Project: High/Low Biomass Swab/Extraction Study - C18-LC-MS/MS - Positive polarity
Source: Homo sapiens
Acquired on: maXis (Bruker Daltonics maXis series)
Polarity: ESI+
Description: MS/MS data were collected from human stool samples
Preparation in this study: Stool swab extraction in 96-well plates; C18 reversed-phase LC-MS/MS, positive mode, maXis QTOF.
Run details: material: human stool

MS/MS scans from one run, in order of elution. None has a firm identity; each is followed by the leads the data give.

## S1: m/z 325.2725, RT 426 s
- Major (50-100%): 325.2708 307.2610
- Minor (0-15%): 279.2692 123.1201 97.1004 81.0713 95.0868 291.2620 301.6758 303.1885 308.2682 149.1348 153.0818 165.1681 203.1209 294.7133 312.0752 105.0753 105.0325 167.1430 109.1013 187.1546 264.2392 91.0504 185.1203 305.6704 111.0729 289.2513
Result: Tentative composition C20H37O3+.

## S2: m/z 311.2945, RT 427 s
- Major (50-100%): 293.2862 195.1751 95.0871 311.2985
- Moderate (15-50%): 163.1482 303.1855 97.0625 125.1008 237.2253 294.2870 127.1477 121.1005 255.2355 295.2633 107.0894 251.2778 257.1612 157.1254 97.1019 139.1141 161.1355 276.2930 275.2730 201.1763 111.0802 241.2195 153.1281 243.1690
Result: Composition C20H39O2+; not identified further.

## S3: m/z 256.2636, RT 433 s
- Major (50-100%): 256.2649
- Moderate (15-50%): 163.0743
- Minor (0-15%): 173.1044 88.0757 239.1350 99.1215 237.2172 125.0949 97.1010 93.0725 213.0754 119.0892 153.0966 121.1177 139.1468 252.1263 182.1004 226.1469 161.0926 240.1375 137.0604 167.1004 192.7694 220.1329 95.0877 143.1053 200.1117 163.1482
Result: Tentative composition C16H34NO+.

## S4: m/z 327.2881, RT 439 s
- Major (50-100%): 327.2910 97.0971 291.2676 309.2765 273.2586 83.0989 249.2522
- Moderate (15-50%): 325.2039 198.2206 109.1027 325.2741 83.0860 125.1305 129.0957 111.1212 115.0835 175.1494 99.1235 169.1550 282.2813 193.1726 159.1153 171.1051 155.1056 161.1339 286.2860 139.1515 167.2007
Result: Tentative composition C20H39O3+. This scan alone may not settle the call. Some main peaks are unassigned, so the spectrum may be mixed.

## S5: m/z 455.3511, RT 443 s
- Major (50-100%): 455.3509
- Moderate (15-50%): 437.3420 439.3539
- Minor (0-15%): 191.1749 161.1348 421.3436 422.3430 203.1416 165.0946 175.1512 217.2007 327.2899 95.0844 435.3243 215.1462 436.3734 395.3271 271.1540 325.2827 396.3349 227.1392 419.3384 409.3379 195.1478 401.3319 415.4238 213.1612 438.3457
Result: Tentative composition C30H47O3+.

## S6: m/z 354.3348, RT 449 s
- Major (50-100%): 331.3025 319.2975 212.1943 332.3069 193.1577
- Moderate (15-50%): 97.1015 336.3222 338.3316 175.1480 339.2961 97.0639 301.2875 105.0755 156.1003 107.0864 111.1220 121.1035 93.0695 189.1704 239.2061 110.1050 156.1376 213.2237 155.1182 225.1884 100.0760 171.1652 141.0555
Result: Tentative composition C22H44NO2+. The call may need more than this one scan. Some main peaks are unassigned, so the spectrum may be mixed.

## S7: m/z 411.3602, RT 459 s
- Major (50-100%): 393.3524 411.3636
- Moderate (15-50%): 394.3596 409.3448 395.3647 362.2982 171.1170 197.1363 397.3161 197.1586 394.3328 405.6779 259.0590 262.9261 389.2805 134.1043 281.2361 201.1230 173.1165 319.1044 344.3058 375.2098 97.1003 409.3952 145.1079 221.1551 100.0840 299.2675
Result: Neutral losses: NH3 to 394.3328. Low-mass fragments fit 97.1003 C7H13+. Formula candidates: C29H47O+ (score 0.42, explains 40%). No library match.

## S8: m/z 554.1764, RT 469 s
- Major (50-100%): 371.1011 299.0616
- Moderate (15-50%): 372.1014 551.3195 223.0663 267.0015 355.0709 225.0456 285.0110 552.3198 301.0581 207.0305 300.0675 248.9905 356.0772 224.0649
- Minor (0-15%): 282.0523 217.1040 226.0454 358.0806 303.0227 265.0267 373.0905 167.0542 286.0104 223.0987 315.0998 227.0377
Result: No formula scored well. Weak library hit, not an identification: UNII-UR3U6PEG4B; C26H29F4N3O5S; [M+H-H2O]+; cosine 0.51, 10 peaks.

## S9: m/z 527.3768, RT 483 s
- Major (50-100%): 467.3499 [C31H47O3+ (loss of C2H4O2)] 151.1128 [C10H15O+] 468.3539 407.3272 95.0862 [C7H11+] 187.1479 [C14H19+] 269.2248 [C20H29+]
- Moderate (15-50%): 175.1481 [C13H19+] 123.1179 [C9H15+] 449.3430 [C31H45O2+ (loss of C2H6O3)] 149.1349 191.1792 [C14H23+] 247.1742 107.0843 [C8H11+] 227.1308 389.3246 [C22H45O5+] 201.1649 [C15H21+] 215.1813 [C16H23+] 152.1143 511.3919 329.2433 173.1304 251.0541 507.3499 161.1330 [C12H17+] 119.0868 [C9H11+] 109.1013 [C8H13+] 279.2067
Result: Composition C33H51O5+; not identified further. This scan alone may not settle the call.
Chance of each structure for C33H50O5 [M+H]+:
- COC(=O)C12CCC3(C)C(=CCC4C5(C)CCC(=O)C(C)(C)C5CCC43C)C1CC(C)(C)C(OC(C)=O)C2 0.06
- COC(=O)C12CCC(C)=C(C=CC34OC3(C)CCC3C(C)(C)C(OC(C)=O)CCC34C)C1CC(C)(C)CC2 0.04
- other 0.90

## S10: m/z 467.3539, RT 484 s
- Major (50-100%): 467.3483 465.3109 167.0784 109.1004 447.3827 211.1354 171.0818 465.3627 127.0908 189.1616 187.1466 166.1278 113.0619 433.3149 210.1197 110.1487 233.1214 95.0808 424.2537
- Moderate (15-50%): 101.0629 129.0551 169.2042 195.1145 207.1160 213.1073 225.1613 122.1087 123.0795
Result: Tentative composition C31H47O3+. May be an in-source fragment. Some main peaks are unassigned, so the spectrum may be mixed.

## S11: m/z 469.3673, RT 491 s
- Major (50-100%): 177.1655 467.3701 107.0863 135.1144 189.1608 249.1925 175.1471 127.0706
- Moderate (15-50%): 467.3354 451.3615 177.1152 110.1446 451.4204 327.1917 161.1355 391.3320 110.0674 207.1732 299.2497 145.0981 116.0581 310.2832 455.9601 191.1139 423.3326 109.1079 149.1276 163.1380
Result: Tentative composition C31H49O3+. Some main peaks are unassigned, so the spectrum may be mixed.

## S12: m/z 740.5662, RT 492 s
- Major (50-100%): 560.5032 [C36H66NO3+] 260.2364 [C18H30N+] 722.5518 [C42H76NO8+ (loss of H2O)] 311.2958 [C20H39O2+] 723.5579
- Moderate (15-50%): 243.2122 [C18H27+] 738.5681 217.1947 [C16H25+] 737.5086 257.2600 278.2483 [C18H32NO+] 738.4756 542.4930 [C36H64NO2+] 737.5598 164.1553 237.2283 396.3442 [C24H46NO3+] 450.3161 116.0645 261.2606 561.4987 95.0852 [C7H11+] 99.0799 [C6H11O+] 143.0886 234.1151 457.2411 [C23H37O9+] 313.2953 193.2058
Result: Tentatively the lipid HexCer 36:3;O3 (C42H77NO9, [M+H]+).

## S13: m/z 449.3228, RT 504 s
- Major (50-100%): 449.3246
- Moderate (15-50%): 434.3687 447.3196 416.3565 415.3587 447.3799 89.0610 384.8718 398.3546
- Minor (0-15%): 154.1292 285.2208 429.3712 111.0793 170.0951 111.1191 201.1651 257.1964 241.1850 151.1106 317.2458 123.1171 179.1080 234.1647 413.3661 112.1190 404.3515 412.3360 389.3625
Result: Low-mass fragments fit 123.1171 C9H15+, 89.0610 C4H9O2+. Often a marker: 89.0610 (polyethylene glycol unit); isomers are possible. No formula scored well. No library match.

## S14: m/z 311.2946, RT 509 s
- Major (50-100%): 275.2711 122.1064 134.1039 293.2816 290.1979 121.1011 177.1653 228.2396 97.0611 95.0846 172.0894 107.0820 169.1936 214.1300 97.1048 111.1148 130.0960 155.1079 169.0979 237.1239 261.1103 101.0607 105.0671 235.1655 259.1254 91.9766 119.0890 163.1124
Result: Composition C20H39O2+; not identified further. Some main peaks are unassigned, so the spectrum may be mixed.

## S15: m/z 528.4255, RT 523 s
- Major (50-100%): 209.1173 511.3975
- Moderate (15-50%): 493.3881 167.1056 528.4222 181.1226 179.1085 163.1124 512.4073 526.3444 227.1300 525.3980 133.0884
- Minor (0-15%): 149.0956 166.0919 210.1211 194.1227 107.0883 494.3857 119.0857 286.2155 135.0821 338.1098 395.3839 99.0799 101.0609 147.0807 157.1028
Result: Neutral losses: NH3 to 511.3975, H2O + NH3 to 493.3881. Formula candidates: C30H58NO6+ (score 0.77, explains 80%). Top candidate: [M+NH4]+ of C30H54O6. Under C30H58NO6+: main product ions: 511.3975 C30H55O6+, 494.3857 C29H52NO5+, 493.3881 C30H53O5+, 286.2155 C19H28NO+, 209.1173 C12H17O3+, 181.1226 C11H17O2+, 179.1085 C11H15O2+, 167.1056 C10H15O2+, 163.1124 C11H15O+, 157.1028 C12H13+, 149.0956 C10H13O+, 147.0807 C10H11O+, 135.0821 C9H11O+, 119.0857 C9H11+, 101.0609 C5H9O2+, 99.0799 C6H11O+. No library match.

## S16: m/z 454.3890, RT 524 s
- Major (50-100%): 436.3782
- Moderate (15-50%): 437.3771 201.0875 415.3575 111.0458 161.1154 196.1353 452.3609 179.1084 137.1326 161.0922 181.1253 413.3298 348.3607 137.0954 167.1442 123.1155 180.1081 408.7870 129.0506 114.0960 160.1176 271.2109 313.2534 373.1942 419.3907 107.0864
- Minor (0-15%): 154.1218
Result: Neutral losses: H2O to 436.3782. Low-mass fragments fit 137.1326 C10H17+, 107.0864 C8H11+. No formula scored well. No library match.

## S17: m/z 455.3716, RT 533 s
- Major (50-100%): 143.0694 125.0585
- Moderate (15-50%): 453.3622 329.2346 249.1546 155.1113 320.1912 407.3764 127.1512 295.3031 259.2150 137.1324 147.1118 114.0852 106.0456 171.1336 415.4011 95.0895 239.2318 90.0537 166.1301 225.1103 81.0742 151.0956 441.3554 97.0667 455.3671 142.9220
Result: Low-mass fragments fit 147.1118 C6H15N2O2+, 90.0537 C3H8NO2+. No formula scored well. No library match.

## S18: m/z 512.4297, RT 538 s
- Major (50-100%): 211.1331 [C12H19O3+]
- Moderate (15-50%): 193.1225 [C12H17O2+] 133.1012 [C10H13+] 212.1353 99.0442 [C5H7O2+]
- Minor (0-15%): 175.1130 [C12H15O+] 101.0583 [C5H9O2+] 129.0540 [C6H9O3+] 510.4272 469.3730 119.0863 [C9H11+] 111.0800 [C7H11O+] 165.1258 126.0709 81.0745 85.1009 [C6H13+] 267.1566 195.1379 [C12H19O2+] 125.0661 137.0977 [C9H13O+] 159.1191 194.1251 213.1423 109.1495 133.0632 228.1577 [C12H22NO3+] 93.0802 113.0626
Result: Tentative composition C30H58NO5+.

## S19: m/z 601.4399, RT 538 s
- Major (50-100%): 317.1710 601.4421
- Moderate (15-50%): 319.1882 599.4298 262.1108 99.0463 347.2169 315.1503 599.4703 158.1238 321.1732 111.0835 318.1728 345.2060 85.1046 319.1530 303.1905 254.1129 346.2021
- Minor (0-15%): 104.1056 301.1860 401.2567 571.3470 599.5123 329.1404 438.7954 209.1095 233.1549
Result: Low-mass fragments fit 104.1056 C5H14NO+. No formula scored well. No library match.
